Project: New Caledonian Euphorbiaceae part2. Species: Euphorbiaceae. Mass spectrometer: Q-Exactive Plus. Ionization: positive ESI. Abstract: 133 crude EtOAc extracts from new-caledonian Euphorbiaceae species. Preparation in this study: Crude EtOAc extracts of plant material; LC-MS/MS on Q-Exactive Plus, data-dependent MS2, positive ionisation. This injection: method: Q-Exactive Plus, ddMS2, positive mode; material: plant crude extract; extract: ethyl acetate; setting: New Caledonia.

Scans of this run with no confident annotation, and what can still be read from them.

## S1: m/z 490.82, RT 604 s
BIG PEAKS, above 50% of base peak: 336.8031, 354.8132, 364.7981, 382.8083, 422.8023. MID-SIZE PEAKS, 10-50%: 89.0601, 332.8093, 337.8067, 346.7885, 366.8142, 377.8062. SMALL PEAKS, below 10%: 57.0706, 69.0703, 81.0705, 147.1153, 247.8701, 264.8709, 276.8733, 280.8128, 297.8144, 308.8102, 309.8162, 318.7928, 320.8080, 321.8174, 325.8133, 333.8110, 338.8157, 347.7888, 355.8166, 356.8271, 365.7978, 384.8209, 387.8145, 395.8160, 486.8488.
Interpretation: Likely inorganic or metal-containing ion.

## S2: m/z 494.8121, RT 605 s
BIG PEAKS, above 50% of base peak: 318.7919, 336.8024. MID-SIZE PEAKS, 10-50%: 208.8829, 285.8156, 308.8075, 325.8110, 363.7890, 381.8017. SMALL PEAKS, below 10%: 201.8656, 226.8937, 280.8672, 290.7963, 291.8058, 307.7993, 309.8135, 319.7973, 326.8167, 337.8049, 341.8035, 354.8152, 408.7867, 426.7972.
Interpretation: Likely inorganic or metal-containing ion.

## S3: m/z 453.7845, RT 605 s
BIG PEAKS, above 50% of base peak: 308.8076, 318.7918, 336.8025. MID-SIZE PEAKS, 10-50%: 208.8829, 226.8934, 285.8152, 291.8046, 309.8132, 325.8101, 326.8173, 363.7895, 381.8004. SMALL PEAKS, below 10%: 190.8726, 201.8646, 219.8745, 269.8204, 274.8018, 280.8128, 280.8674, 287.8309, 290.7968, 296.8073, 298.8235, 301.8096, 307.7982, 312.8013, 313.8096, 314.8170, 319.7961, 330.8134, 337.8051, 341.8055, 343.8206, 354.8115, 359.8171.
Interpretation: Likely inorganic or metal-containing ion.

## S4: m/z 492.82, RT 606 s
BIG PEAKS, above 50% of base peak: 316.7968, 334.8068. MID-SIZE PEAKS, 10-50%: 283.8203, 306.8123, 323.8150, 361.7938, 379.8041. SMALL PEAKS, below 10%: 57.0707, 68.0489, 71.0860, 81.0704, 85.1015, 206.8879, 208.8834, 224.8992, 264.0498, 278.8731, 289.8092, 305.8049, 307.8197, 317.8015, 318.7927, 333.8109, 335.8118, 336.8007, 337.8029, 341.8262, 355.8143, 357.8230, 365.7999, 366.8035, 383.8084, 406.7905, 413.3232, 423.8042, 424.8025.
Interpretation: Likely inorganic or metal-containing ion.

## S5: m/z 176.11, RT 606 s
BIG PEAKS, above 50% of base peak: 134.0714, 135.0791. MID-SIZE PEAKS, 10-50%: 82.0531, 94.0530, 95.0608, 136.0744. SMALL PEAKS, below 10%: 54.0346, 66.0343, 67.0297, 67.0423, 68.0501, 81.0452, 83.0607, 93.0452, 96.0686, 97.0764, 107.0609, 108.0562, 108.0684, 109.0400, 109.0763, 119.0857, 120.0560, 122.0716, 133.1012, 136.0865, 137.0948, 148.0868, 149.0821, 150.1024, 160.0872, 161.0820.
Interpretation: No formula scored well. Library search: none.

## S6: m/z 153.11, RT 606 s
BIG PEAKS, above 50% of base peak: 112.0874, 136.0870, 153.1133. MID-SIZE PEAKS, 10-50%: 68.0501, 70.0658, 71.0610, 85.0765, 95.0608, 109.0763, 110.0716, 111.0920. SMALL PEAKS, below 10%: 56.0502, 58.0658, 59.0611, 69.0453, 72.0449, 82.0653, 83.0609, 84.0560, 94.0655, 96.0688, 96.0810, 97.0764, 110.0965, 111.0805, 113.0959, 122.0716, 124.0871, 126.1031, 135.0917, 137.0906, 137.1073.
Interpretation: Low-mass fragments fit 85.0765 C4H9N2+, 71.0610 C3H7N2+, 70.0658 C4H8N+, 59.0611 C2H7N2+. Often a marker: 70.0658 (proline immonium); isomers are possible. No formula scored well. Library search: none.

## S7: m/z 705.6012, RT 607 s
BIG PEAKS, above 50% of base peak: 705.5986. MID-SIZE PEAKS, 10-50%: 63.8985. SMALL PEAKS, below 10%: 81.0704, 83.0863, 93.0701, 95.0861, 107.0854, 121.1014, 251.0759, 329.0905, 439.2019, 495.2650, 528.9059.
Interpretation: Low-mass fragments fit 107.0854 C8H11+, 95.0861 C7H11+, 93.0701 C7H9+, 83.0863 C6H11+, 81.0704 C6H9+. No formula scored well. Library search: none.

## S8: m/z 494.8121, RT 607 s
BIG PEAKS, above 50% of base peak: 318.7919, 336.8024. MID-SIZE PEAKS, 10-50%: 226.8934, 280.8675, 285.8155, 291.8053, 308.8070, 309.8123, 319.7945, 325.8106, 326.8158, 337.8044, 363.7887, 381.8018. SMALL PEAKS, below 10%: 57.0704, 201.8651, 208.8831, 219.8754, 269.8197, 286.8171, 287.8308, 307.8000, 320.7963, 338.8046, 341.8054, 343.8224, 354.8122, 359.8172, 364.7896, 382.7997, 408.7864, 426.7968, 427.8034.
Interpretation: Likely inorganic or metal-containing ion.
